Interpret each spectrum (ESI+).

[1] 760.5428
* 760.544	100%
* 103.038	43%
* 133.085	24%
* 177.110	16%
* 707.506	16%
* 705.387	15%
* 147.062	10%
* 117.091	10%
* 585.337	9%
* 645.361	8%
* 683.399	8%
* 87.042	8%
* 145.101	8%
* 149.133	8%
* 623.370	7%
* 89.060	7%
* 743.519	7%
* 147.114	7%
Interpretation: Low-mass fragments fit 145.101 C11H13+, 117.091 C6H13O2+, 103.038 C4H7O3+, 89.060 C4H9O2+. Formula: undetermined. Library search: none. RT = 6.8 min

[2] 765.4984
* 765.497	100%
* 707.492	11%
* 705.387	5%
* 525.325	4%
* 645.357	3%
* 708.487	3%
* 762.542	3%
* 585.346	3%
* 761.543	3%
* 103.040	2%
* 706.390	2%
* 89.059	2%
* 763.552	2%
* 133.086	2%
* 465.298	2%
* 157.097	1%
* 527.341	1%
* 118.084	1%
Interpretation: Ion formula probably C37H74NaO14+. Another ion of the same compound would help confirm this. RT = 6.8 min

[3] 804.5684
* 804.564	100% precursor
* 103.038	40% C4H7O3+
* 89.058	30% C4H9O2+
* 751.518	25% C39H75O13+ (2 H2O + NH3 lost)
* 147.064	19% C6H11O4+
* 131.070	15% C6H11O3+
* 133.084	15% C6H13O3+
* 752.508	11% C38H74NO13+ (CH8O2 lost)
* 235.119	9%
* 801.513	9%
* 255.226	8%
* 787.539	8% C39H79O15+ (NH3 lost)
* 127.148	8%
* 85.101	8% C6H13+
* 125.095	7% C8H13O+
* 381.268	7%
* 749.414	7%
* 135.116	7% C10H15+
Interpretation: Ion formula probably C39H82NO15+. A better scan would help confirm this. RT = 6.8 min

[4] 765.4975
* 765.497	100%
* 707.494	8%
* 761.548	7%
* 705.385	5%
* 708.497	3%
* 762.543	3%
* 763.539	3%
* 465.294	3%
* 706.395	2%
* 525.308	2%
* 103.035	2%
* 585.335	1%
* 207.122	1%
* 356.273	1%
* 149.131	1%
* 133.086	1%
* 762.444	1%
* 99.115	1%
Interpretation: Ion formula probably C37H74NaO14+. Another ion of the same compound would help confirm this. RT = 6.8 min

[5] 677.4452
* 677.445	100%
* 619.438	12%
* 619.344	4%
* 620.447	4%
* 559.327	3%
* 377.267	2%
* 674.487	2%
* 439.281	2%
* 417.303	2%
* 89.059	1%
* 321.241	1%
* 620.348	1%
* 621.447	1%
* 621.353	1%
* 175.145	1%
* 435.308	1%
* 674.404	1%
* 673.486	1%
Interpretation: Ion formula probably C33H66NaO12+. Another ion of the same compound would help confirm this. RT = 6.8 min

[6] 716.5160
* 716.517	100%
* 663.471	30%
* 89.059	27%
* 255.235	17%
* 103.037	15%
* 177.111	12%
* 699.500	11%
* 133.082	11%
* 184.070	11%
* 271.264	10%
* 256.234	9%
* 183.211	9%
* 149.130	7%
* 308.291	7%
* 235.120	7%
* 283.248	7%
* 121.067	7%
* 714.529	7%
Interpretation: Low-mass fragments fit 103.037 C4H7O3+, 89.059 C4H9O2+. Formula: undetermined. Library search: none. RT = 6.9 min

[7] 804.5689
* 804.563	100% precursor
* 103.038	40% C4H7O3+
* 751.515	29% C39H75O13+ (2 H2O + NH3 lost)
* 133.084	23% C6H13O3+
* 89.059	12% C4H9O2+
* 85.100	9% C6H13+
* 131.082	8%
* 802.530	6%
* 221.142	6%
* 147.065	6%
* 183.209	6% C13H27+
* 148.065	5%
* 787.516	5%
* 802.810	5%
* 175.101	5%
* 357.277	5% C24H37O2+
* 87.041	5%
* 177.106	5%
Interpretation: Tentatively CCCCCCCCCCCCCOCCOCCOCCOCCOCCOCCOCCOCCOCCOCCOCCOCCOCC(=O)O or a related isomer (C39H78O15, [M+NH4]+). A better scan would help confirm this. RT = 6.8 min.
Candidates for C39H78O15 [M+NH4]+, with the chance of each: CCCCCCCCCCCCCOCCOCCOCCOCCOCCOCCOCCOCCOCCOCCOCCOCCOCC(=O)O, p=0.51; none of these, p=0.49

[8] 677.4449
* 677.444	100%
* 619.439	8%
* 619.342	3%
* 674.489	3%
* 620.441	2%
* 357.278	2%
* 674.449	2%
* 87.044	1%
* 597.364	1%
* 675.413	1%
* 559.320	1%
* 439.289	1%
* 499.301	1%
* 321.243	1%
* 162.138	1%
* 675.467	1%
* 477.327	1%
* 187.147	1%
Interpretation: Ion formula probably C33H66NaO12+. Another ion of the same compound would help confirm this. RT = 6.9 min

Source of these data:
Organism or sample type: Homo sapiens
MS platform: maXis impact HD
Extract: 90% ethanol-water
Material: stool (fecal swab)
Method: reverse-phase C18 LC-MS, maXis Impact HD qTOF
Study: American Gut Phase 1 - Metabolomics
Accession: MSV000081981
